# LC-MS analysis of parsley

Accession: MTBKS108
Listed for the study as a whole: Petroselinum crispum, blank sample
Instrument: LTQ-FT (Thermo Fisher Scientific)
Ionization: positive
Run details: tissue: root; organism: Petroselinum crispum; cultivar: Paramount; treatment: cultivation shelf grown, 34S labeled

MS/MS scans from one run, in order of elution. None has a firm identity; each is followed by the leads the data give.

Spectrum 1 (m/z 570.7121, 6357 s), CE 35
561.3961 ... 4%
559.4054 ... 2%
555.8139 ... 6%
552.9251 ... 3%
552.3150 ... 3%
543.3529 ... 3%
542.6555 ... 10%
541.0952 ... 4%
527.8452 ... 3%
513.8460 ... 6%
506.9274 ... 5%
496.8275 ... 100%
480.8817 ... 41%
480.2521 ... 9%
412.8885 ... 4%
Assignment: Likely inorganic or metal-containing ion.

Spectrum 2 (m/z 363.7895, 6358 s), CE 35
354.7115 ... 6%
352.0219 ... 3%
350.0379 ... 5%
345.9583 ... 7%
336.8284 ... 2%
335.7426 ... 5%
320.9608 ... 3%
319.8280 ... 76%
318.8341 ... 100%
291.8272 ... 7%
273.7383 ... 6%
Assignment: Likely inorganic or metal-containing ion.

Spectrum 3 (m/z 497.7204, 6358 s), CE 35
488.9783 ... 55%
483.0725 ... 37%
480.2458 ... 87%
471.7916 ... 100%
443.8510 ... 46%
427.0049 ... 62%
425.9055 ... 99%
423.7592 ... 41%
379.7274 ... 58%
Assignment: Likely inorganic or metal-containing ion.

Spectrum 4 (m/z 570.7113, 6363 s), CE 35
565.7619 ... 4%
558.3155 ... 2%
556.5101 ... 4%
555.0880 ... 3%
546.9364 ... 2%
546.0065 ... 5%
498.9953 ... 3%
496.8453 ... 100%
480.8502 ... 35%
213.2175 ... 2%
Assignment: Likely inorganic or metal-containing ion.

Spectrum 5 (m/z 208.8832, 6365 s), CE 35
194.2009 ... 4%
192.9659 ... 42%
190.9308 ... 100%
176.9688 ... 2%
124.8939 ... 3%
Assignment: Likely inorganic or metal-containing ion.

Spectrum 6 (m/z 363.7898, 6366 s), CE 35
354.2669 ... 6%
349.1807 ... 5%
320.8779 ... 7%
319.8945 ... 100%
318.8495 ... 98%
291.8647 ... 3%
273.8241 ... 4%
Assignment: Likely inorganic or metal-containing ion.

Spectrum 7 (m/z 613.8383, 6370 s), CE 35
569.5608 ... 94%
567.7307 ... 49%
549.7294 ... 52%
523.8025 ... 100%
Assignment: Likely inorganic or metal-containing ion. The spectrum may be mixed.

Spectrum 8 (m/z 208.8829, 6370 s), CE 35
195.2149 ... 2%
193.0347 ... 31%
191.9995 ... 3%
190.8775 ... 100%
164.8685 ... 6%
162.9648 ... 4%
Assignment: Likely inorganic or metal-containing ion.

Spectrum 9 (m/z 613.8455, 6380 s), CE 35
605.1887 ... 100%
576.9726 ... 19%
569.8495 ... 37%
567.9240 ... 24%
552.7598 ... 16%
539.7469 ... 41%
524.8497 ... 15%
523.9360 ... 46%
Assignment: Likely inorganic or metal-containing ion. The spectrum may be mixed.

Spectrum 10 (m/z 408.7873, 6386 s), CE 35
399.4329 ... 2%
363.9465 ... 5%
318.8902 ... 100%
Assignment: Likely inorganic or metal-containing ion. The spectrum may be mixed.

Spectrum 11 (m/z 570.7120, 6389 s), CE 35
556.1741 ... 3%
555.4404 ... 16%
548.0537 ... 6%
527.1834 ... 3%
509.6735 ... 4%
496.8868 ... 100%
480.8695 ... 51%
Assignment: Likely inorganic or metal-containing ion.

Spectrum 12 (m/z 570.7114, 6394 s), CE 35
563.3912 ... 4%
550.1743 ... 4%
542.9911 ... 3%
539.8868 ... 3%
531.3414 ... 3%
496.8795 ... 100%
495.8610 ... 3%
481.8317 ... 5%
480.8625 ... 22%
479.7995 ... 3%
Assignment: Likely inorganic or metal-containing ion.
